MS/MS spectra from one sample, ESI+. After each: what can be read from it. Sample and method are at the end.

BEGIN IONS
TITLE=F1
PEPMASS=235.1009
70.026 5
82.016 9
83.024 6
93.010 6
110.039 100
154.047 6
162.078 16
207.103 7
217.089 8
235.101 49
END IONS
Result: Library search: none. No confident formula. RT = 0.3 min

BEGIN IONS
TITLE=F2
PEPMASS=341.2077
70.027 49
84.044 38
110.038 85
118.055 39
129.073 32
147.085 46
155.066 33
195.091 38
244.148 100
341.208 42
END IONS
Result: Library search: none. No confident formula. Low-mass fragments fit 84.044 C4H6NO+. Often a marker: 84.044 (glutamate or glutamine fragment); isomers are possible. RT = 0.3 min

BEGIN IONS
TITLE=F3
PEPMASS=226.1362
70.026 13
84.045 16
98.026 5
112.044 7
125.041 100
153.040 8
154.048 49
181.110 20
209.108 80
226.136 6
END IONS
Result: Likely formula C14H15N3 ([M+H]+, ion C14H16N3+). Much of the strong signal is not assigned to this ion. RT = 0.3 min

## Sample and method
Species: Staphylococcus sp.
Instrument: impact HD
Preparation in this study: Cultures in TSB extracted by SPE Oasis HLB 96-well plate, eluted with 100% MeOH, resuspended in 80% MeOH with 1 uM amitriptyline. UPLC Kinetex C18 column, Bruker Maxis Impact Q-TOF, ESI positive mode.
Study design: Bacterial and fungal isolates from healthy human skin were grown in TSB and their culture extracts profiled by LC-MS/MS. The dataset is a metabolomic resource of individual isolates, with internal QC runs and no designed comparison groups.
Extract: SPE HLB, 100% MeOH elution
Setting: human skin isolate
Medium: TSB
Material: culture extract of skin isolate
Title: Human Skin Microbiome Isolates
